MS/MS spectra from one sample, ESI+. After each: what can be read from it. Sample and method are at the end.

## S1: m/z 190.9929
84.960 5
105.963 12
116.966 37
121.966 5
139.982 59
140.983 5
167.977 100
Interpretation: Likely inorganic or metal-containing ion. Confidence 0.80. tR 49 s.

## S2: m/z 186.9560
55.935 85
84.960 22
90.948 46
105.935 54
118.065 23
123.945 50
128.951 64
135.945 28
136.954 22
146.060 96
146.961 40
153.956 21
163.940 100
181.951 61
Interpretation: Likely inorganic or metal-containing ion. Confidence 0.80. tR 51 s.

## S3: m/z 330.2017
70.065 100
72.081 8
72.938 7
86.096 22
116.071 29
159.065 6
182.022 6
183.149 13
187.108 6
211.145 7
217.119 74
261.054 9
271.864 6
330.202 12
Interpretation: [M+H]+ of C15H27N3O5; a weak lead is Ile-Pro-Thr, CCC(C)C(N)C(=O)N1CCCC1C(=O)NC(C(=O)O)C(C)O or something close to it. Class: Carboxylic acids and derivatives. Confidence 0.59. tR 54 s.
Annotated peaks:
70.065 = C4H8N+
72.081 = C4H10N+
86.096 = C5H12N+
116.071 = C5H10NO2+
159.065 = C7H11O4+
183.149 = C10H19N2O+
187.108 = C8H15N2O3+
217.119 = C9H17N2O4+
330.202 = C15H28N3O5+ precursor
Chance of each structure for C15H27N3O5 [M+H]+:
Ile-Pro-Thr, CCC(C)C(N)C(=O)N1CCCC1C(=O)NC(C(=O)O)C(C)O 0.59
Leu-Pro-Thr, CC(C)CC(N)C(=O)N1CCCC1C(=O)NC(C(=O)O)C(C)O 0.12
not listed 0.29

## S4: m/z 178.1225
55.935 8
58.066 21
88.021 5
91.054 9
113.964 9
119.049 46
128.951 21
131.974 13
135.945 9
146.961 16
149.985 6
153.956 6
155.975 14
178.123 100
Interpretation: [M]+ of C11H16NO, probably trimethyl(phenacyl)azanium, C[N+](C)(C)CC(=O)c1ccccc1. tR 55 s.

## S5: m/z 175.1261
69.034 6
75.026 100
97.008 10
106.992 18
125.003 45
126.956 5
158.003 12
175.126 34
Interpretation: Ion C8H19N2S+, likely [M+H]+ of C8H18N2S; structure open. Confidence 0.73. tR 57 s.
Annotated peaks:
75.026 = C3H7S+
175.126 = C8H19N2S+ precursor
Chance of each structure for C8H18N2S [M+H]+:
N-(2-methylsulfanylethyl)piperidin-4-amine, CSCCNC1CCNCC1 0.39
not listed 0.61

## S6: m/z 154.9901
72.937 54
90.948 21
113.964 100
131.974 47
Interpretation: Likely inorganic or metal-containing ion. Confidence 0.80. tR 58 s.

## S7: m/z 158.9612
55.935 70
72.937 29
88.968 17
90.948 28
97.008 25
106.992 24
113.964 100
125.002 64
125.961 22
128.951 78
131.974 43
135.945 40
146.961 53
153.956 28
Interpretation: Likely inorganic or metal-containing ion. Confidence 0.80. tR 59 s.

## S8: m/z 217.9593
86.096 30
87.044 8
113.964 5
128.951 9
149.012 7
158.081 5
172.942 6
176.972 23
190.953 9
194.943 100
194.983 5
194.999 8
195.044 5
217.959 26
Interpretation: Likely inorganic or metal-containing ion. Confidence 0.80. tR 61 s.

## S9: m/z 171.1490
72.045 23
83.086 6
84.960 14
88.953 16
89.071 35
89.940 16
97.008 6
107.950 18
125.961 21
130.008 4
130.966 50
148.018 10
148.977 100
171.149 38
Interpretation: Best ion formula, uncertain: C9H19N2O+. Much of the strong signal is not assigned to this ion. tR 61 s.

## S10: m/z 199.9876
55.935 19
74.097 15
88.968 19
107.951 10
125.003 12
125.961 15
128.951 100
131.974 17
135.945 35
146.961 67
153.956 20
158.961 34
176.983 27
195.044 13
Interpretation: Likely inorganic or metal-containing ion. Confidence 0.80. tR 62 s.

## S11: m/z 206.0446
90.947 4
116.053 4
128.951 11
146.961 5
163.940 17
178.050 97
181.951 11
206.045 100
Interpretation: [M+H]+ of C10H7NO4, probably xanthurenic acid, O=C(O)c1cc(O)c2cccc(O)c2n1. Confidence 0.70. tR 66 s.
Annotated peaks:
178.050 = C9H8NO3+ (CO lost)
206.045 = C10H8NO4+ precursor
Chance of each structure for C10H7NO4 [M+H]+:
xanthurenic acid, O=C(O)c1cc(O)c2cccc(O)c2n1 0.70
not listed 0.30

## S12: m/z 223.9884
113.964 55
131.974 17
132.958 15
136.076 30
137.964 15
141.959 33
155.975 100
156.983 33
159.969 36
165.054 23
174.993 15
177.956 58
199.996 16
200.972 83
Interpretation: Likely inorganic or metal-containing ion. Confidence 0.80. tR 68 s.

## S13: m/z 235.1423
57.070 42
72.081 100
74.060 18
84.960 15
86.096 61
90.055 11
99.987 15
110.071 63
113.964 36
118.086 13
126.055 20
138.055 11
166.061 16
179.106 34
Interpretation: Small ions: 138.055 C7H8NO2+, 126.055 C6H8NO2+, 118.086 C5H12NO2+, 90.055 C3H8NO2+, 86.096 C5H12N+, 74.060 C3H8NO+, 72.081 C4H10N+, 57.070 C4H9+. Often a marker: 86.096 (leucine or isoleucine immonium); isomers are possible. No confident formula. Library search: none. tR 68 s.

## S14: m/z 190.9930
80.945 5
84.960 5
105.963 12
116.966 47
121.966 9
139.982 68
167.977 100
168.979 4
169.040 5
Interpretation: Likely inorganic or metal-containing ion. Confidence 0.80. tR 73 s.

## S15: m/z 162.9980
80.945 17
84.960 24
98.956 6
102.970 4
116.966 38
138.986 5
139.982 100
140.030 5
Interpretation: Likely inorganic or metal-containing ion. Confidence 0.80. tR 74 s.

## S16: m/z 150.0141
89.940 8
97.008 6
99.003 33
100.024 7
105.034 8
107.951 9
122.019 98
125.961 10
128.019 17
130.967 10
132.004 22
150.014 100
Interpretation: Neutral losses: H2O to 132.004, CO to 122.019. No confident formula. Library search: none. tR 74 s.

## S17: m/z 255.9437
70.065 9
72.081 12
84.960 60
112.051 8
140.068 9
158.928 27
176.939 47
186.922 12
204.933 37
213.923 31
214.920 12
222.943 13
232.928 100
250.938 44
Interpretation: Likely inorganic or metal-containing ion. Confidence 0.80. tR 75 s.

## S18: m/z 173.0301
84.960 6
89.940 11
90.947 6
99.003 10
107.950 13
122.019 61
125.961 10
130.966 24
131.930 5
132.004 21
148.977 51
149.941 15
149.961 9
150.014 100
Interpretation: Likely inorganic or metal-containing ion. Confidence 0.80. tR 75 s.

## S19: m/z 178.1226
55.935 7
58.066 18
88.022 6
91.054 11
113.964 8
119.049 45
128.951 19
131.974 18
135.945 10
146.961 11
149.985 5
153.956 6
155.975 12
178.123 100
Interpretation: Ion formula C11H16NO+; adduct and structure open. tR 76 s.

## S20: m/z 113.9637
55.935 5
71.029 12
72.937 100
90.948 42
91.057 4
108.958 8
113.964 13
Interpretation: Reads as iron adduct ion (FeC2H4NO+). Confidence 0.97. tR 76 s.

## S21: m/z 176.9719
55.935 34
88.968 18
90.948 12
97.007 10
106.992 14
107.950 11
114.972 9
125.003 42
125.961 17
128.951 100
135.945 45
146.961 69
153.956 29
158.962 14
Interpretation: Likely inorganic or metal-containing ion. Confidence 0.80. tR 77 s.

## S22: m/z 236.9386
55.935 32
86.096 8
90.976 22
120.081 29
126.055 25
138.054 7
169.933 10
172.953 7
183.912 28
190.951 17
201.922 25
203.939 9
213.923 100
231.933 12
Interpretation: Likely inorganic or metal-containing ion. Confidence 0.80. tR 78 s.

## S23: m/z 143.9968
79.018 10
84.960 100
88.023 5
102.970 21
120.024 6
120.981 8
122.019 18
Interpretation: Likely inorganic or metal-containing ion. This scan alone may not settle the call. Confidence 0.78. tR 80 s.

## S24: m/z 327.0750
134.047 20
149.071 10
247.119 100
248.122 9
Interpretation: Best ion formula, uncertain: C12H15N4O5S+. Confidence 0.68. tR 82 s.
Annotated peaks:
134.047 = C7H6N2O+•
149.071 = C8H9N2O+
247.119 = C12H15N4O2+ (SO3 lost)

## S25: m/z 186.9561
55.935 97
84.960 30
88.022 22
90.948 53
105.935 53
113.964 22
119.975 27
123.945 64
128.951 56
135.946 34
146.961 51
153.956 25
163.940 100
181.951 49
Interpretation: Likely inorganic or metal-containing ion. Confidence 0.80. tR 84 s.

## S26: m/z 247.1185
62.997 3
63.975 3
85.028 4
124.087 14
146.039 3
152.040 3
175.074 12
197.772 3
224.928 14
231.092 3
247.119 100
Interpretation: Small ions: 124.087 C6H10N3+, 85.028 C4H5O2+. No confident formula. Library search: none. tR 85 s.

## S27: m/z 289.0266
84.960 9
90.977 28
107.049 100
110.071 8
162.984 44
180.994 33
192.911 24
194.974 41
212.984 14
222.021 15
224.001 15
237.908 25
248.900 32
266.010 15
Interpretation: Likely inorganic or metal-containing ion. Confidence 0.80. tR 86 s.

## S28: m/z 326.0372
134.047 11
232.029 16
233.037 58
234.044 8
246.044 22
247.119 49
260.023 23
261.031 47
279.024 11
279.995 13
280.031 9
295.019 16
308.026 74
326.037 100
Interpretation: [M+H]+ of C11H11N5O3S2, probably Urothion, CSc1c(C(O)CO)sc2nc3nc(N)[nH]c(=O)c3nc12. This scan alone may not settle the call. Confidence 0.70. tR 87 s.
Annotated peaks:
134.047 = C7H6N2O+•
232.029 = C9H6N5OS+ (C2H6O2S lost)
233.037 = C9H7N5OS+•
234.044 = C9H8N5OS+ (C2H4O2S lost)
246.044 = C10H8N5OS+ (CH4O2S lost)
260.023 = C10H6N5O2S+ (CH6OS lost)
261.031 = C10H7N5O2S+•
279.024 = C10H9N5OS2+•
279.995 = C9H6N5O2S2+ (C2H6O lost)
295.019 = C10H9N5O2S2+•
308.026 = C11H10N5O2S2+ (H2O lost)
326.037 = C11H12N5O3S2+ precursor
Chance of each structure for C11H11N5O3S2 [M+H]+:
Urothion, CSc1c(C(O)CO)sc2nc3nc(N)[nH]c(=O)c3nc12 0.70
not listed 0.30

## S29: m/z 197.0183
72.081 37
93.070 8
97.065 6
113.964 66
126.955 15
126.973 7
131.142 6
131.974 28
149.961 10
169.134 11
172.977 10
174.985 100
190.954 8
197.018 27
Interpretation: Likely inorganic or metal-containing ion. Confidence 0.80. tR 88 s.

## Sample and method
Sample origin: Mus musculus
Instrument: Q Exactive
Preparation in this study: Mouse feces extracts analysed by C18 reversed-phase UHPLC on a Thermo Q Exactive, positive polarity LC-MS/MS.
Material: feces
Medium: high-fat diet
Data set: SEED - Fpr1
